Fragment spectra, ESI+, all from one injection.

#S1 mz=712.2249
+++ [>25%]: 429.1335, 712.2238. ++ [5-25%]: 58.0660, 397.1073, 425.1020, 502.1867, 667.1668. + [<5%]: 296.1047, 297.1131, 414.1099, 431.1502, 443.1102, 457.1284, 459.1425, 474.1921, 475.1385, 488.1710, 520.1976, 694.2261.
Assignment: Tentative composition C26H43NNaO20+. This ion alone may not settle the call. Eluted at 1.9 min.

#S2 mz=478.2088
+++ [>25%]: 192.1021 [C11H14NO2+], 316.1546 [C18H22NO4+], 478.2078 [C24H32NO9+ (precursor)]. ++ [5-25%]: 88.1128 [C5H14N+], 132.1021 [C6H14NO2+], 285.1125 [C17H17O4+]. + [<5%]: 85.0290 [C4H5O2+], 86.0970 [C5H12N+], 97.0291, 123.0442 [C7H7O2+], 127.0393, 137.0599, 143.0491, 145.0495, 175.0757 [C11H11O2+], 182.0813, 253.0860, 273.1124, 298.1445, 299.1462, 316.1208, 317.1579.
Assignment: Tentatively COc1cc2c(cc1OC1OC(CO)C(O)C(O)C1O)C(Cc1ccc(O)c(O)c1)N(C)CC2 or a related isomer (C24H31NO9, [M+H]+). Estimated probability 0.52. Eluted at 1.9 min.
Ranked candidates for C24H31NO9 [M+H]+: COc1cc2c(cc1OC1OC(CO)C(O)C(O)C1O)C(Cc1ccc(O)c(O)c1)N(C)CC2 (0.07); COc1cc2c(cc1O)C(Cc1ccc(OC3OC(CO)C(O)C(O)C3O)c(O)c1)N(C)CC2 (in silico) (0.05); COc1cc2c(cc1O)CCN(C)C2Cc1ccc(OC2OC(CO)C(O)C(O)C2O)c(O)c1 (in silico) (0.04); COc1cc2c(cc1O)C(Cc1ccc(O)c(OC3OC(CO)C(O)C(O)C3O)c1)N(C)CC2 (in silico) (0.03); something else (0.81)

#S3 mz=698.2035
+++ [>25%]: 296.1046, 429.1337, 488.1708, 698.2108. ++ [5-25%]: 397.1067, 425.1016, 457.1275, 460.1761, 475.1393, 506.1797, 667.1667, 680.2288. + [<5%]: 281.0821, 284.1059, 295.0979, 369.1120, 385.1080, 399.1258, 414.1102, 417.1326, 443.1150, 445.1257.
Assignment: Ranked ion formulas (unconfirmed): C41H32NO10+ 0.33. Eluted at 2.0 min.

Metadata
Sample origin: Berberis aquifolium
Acquired on: Orbitrap Fusion
Material: leaf
Setting: botanical garden, adult live plants
Study: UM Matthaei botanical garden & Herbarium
